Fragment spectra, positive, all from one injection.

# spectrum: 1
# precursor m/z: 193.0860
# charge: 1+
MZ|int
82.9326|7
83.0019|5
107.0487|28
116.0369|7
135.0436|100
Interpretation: Likely formula C11H12O3 ([M+H]+, ion C11H13O3+). Observed at 495 s.
Peak formulas, by exact mass: 107.0487 C7H7O+ | 135.0436 C8H7O2+
Ranked candidates for C11H12O3 [M+H]+: Piperonyl acetone, CC(=O)CCc1ccc2c(c1)OCO2 33% | Helional, CC(C=O)Cc1ccc2c(c1)OCO2 8% | not listed 59%

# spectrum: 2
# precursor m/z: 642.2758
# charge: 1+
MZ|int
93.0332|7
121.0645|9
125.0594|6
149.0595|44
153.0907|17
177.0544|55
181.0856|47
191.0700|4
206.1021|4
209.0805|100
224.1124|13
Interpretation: Likely formula C30H40O14 ([M+NH4]+, ion C30H44NO14+). Observed at 499 s.
Peak formulas, by exact mass: 93.0332 C6H5O+ | 121.0645 C8H9O+ | 125.0594 C7H9O2+ | 149.0595 C9H9O2+ | 153.0907 C9H13O2+ | 177.0544 C10H9O3+ | 181.0856 C10H13O3+ | 191.0700 C11H11O3+ | 206.1021 C8H16NO5+ | 209.0805 C11H13O4+ | 224.1124 C8H18NO6+

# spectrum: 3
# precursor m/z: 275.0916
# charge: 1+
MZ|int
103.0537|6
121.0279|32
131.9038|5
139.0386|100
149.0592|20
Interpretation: [M+H]+ of C15H14O5; best candidate, uncertain: Afzelechin, Oc1ccc(C2Oc3cc(O)cc(O)c3CC2O)cc1. Observed at 501 s.
Peak formulas, by exact mass: 103.0537 C8H7+ | 121.0279 C7H5O2+ | 139.0386 C7H7O3+ | 149.0592 C9H9O2+
Ranked candidates for C15H14O5 [M+H]+: Afzelechin, Oc1ccc(C2Oc3cc(O)cc(O)c3CC2O)cc1 58% | Luteoliflavan, Oc1cc(O)c2c(c1)OC(c1ccc(O)c(O)c1)CC2 6% | 3-(2,4,6-trihydroxyphenyl)-1-(4-hydroxyphenyl)-propan-1-one, O=C(CCc1c(O)cc(O)cc1O)c1ccc(O)cc1 5% | not listed 31%

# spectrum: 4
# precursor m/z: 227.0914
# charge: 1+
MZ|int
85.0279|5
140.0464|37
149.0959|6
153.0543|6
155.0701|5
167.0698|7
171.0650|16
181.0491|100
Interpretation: Tentatively COc1cc(C(=O)CCO)cc(OC)c1O or a related isomer (C11H14O5, [M+H]+). Class: Organooxygen compounds. Observed at 503 s.
Peak formulas, by exact mass: 85.0279 C4H5O2+ | 140.0464 C7H8O3+• | 149.0959 C10H13O+ | 153.0543 C8H9O3+ | 155.0701 C8H11O3+ | 167.0698 C9H11O3+ | 171.0650 C8H11O4+ | 181.0491 C9H9O4+
Ranked candidates for C11H14O5 [M+H]+: COc1cc(C(=O)CCO)cc(OC)c1O 30% | 3-hydroxy-1-(3-hydroxy-4,5-dimethoxyphenyl)propan-1-one, COc1cc(C(=O)CCO)cc(O)c1OC 4% | not listed 66%

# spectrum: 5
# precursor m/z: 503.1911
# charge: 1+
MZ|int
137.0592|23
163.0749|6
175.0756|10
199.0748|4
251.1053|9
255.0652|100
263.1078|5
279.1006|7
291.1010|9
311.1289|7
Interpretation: Tentatively Dehydrodiconiferyl alcohol 4-O-beta-D-glucopyranoside, COc1cc(C2Oc3c(OC)cc(C=CCO)cc3C2CO)ccc1OC1OC(CO)C(O)C(O)C1O or a related isomer (C26H32O11, [M+H-H2O]+). Observed at 504 s.
Peak formulas, by exact mass: 137.0592 C8H9O2+ | 163.0749 C10H11O2+ | 175.0756 C11H11O2+ | 199.0748 C13H11O2+ | 251.1053 C17H15O2+ | 255.0652 C15H11O4+ | 279.1006 C18H15O3+ | 291.1010 C19H15O3+
Ranked candidates for C26H32O11 [M+H-H2O]+: Dehydrodiconiferyl alcohol 4-O-beta-D-glucopyranoside, COc1cc(C2Oc3c(OC)cc(C=CCO)cc3C2CO)ccc1OC1OC(CO)C(O)C(O)C1O 34% | not listed 66%

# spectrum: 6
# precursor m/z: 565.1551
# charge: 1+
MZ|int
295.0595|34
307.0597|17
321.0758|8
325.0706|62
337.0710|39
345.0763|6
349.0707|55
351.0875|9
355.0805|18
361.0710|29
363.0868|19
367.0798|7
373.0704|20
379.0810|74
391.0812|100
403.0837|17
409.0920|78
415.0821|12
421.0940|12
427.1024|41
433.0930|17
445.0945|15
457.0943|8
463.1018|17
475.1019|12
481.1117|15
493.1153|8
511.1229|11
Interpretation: Composition C26H29O14+; not identified further. Some main peaks are unassigned, so the spectrum may be mixed. Observed at 507 s.

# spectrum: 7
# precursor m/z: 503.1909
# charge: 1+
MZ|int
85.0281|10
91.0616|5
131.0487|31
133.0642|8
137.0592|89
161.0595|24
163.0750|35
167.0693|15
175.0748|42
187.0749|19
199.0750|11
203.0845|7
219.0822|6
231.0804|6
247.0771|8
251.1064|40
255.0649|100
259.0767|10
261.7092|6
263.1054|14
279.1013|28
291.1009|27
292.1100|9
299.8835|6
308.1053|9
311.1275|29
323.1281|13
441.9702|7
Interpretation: Tentatively Dehydrodiconiferyl alcohol 4-O-beta-D-glucopyranoside, COc1cc(C2Oc3c(OC)cc(C=CCO)cc3C2CO)ccc1OC1OC(CO)C(O)C(O)C1O or a related isomer (C26H32O11, [M+H-H2O]+). Observed at 510 s.
Peak formulas, by exact mass: 85.0281 C4H5O2+ | 131.0487 C9H7O+ | 133.0642 C9H9O+ | 137.0592 C8H9O2+ | 161.0595 C10H9O2+ | 163.0750 C10H11O2+ | 167.0693 C9H11O3+ | 175.0748 C11H11O2+ | 187.0749 C12H11O2+ | 199.0750 C13H11O2+ | 203.0845 C16H11+ | 231.0804 C17H11O+ | 251.1064 C17H15O2+ | 255.0649 C15H11O4+ | 263.1054 C18H15O2+ | 279.1013 C18H15O3+ | 291.1009 C19H15O3+ | 311.1275 C19H19O4+
Ranked candidates for C26H32O11 [M+H-H2O]+: Dehydrodiconiferyl alcohol 4-O-beta-D-glucopyranoside, COc1cc(C2Oc3c(OC)cc(C=CCO)cc3C2CO)ccc1OC1OC(CO)C(O)C(O)C1O 34% | not listed 66%

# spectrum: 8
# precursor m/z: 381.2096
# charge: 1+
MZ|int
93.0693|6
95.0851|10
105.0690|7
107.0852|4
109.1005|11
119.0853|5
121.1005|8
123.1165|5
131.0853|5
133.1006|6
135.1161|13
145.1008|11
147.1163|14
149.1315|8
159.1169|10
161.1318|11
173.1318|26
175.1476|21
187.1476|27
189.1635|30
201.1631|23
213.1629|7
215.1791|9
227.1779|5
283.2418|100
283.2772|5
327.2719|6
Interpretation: Tentative composition C21H33O4S+. Observed at 511 s.
Peak formulas, by exact mass: 93.0693 C7H9+ | 95.0851 C7H11+ | 105.0690 C8H9+ | 107.0852 C8H11+ | 109.1005 C8H13+ | 119.0853 C9H11+ | 121.1005 C9H13+ | 123.1165 C9H15+ | 131.0853 C10H11+ | 133.1006 C10H13+ | 135.1161 C10H15+ | 145.1008 C11H13+ | 147.1163 C11H15+ | 149.1315 C11H17+ | 159.1169 C12H15+ | 161.1318 C12H17+ | 173.1318 C13H17+ | 175.1476 C13H19+ | 187.1476 C14H19+ | 189.1635 C14H21+ | 201.1631 C15H21+ | 213.1629 C16H21+ | 215.1791 C16H23+ | 227.1779 C17H23+ | 283.2418 C21H31+

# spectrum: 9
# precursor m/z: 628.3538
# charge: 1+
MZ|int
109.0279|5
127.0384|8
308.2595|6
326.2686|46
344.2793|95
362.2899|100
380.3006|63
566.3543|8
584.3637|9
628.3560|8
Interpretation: Tentative composition C28H54NO14+. Observed at 511 s.
Peak formulas, by exact mass: 109.0279 C6H5O2+ | 127.0384 C6H7O3+ | 326.2686 C19H36NO3+ | 344.2793 C19H38NO4+ | 362.2899 C19H40NO5+ | 584.3637 C27H54NO12+ | 628.3560 precursor

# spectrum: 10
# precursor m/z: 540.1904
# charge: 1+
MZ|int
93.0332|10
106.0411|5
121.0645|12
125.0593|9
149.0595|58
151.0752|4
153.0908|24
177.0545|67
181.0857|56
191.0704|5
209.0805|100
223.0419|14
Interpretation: By mass alone: 153.0908 C9H13O2+, 125.0593 C7H9O2+, 121.0645 C8H9O+, 93.0332 C6H5O+. Formula: undetermined. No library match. Observed at 516 s.

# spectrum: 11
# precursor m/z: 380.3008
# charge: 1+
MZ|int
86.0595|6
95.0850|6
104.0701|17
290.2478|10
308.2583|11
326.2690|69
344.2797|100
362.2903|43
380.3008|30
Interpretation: Likely formula C19H41NO6 ([M+H]+, ion C19H42NO6+). Observed at 519 s.

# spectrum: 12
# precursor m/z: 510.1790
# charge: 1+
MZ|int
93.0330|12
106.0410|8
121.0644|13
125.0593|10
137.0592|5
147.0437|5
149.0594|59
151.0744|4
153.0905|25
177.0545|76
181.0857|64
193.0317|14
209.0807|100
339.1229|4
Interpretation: Ranked ion formulas (unconfirmed): C24H32NO9S+ 0.69; C18H33NNaO14+ 0.11. Under C24H32NO9S+: peaks explained: 209.0807 C11H13O4+, 193.0317 C10H9O2S+, 181.0857 C10H13O3+, 177.0545 C10H9O3+, 153.0905 C9H13O2+, 151.0744 C9H11O2+, 149.0594 C9H9O2+, 147.0437 C9H7O2+, 137.0592 C8H9O2+, 125.0593 C7H9O2+, 121.0644 C8H9O+, 93.0330 C6H5O+. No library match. Observed at 521 s.

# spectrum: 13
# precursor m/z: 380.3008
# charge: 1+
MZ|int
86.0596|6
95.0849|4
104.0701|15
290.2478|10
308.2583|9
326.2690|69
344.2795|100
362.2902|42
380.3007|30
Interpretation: Likely formula C19H41NO6 ([M+H]+, ion C19H42NO6+). Observed at 522 s.

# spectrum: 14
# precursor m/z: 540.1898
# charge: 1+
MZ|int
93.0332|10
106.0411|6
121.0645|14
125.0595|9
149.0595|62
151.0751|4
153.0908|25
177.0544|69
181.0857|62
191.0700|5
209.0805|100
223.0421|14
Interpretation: By mass alone: 153.0908 C9H13O2+, 125.0595 C7H9O2+, 121.0645 C8H9O+, 93.0332 C6H5O+. Ranked ion formulas (unconfirmed): C19H35NNaO15+ 0.10. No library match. Observed at 523 s.

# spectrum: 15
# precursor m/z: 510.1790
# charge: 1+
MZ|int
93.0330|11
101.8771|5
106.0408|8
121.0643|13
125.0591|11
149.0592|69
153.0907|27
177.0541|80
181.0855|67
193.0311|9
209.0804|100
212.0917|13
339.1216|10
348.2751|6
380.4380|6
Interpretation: By mass alone: 153.0907 C9H13O2+, 125.0591 C7H9O2+, 121.0643 C8H9O+, 93.0330 C6H5O+. Ranked ion formulas (unconfirmed): C24H32NO9S+ 0.27. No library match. Observed at 525 s.

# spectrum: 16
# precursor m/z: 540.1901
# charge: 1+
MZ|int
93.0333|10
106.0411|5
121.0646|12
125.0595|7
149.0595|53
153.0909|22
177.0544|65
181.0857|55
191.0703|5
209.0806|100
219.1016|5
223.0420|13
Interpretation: By mass alone: 153.0909 C9H13O2+, 125.0595 C7H9O2+, 121.0646 C8H9O+, 93.0333 C6H5O+. Ranked ion formulas (unconfirmed): C19H35NNaO15+ 0.12. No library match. Observed at 526 s.

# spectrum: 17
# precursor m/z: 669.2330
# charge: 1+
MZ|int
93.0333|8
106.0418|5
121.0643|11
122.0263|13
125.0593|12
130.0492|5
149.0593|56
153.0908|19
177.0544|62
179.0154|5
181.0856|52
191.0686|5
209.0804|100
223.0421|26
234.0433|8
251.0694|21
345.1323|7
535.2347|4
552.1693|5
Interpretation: By mass alone: 153.0908 C9H13O2+, 130.0492 C5H8NO3+, 125.0593 C7H9O2+, 121.0643 C8H9O+, 93.0333 C6H5O+. Formula: undetermined. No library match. Observed at 527 s.

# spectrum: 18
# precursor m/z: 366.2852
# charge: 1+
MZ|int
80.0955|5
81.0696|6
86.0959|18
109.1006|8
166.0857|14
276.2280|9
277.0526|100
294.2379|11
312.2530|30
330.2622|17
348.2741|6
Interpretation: Composition C18H40NO6+; not identified further. This scan alone may not settle the call. Some main peaks are unassigned, so the spectrum may be mixed. Observed at 530 s.

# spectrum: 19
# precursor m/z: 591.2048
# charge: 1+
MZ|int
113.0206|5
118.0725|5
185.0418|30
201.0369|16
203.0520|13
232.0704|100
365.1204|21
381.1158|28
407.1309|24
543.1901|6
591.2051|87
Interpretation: Likely formula C27H36O13 ([M+Na]+, ion C27H36NaO13+). Observed at 534 s.
Peak formulas, by exact mass: 113.0206 C3H6NaO3+ | 185.0418 C6H10NaO5+ | 201.0369 C6H10NaO6+ | 203.0520 C6H12NaO6+ | 232.0704 C11H13NaO4+• | 365.1204 C16H22NaO8+ | 381.1158 C18H21O9+ | 407.1309 C18H24NaO9+ | 591.2051 precursor
Ranked candidates for C27H36O13 [M+Na]+: Guaiacylglycerol beta-sinapyl ether 7-O-glucoside, COc1cc(C(OC2OC(CO)C(O)C(O)C2O)C(CO)Oc2c(OC)cc(C=CCO)cc2OC)ccc1O 11% | COc1cc(C(O)C(COC2OC(CO)C(O)C(O)C2O)Oc2c(OC)cc(C=CCO)cc2OC)ccc1O 7% | Citrusin B, COc1cc(C(O)C(CO)Oc2c(OC)cc(C=CCO)cc2OC)ccc1OC1OC(CO)C(O)C(O)C1O 6% | not listed 76%

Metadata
Organism: Sorghum bicolor
MS platform: Orbitrap Fusion
Run details: strain: accession PI56; method: HSS T3 reversed-phase LC, positive ESI, Orbitrap Fusion; material: root
Study: Sorghum Root Metabolomics
Keywords: Sorghum, root, plant
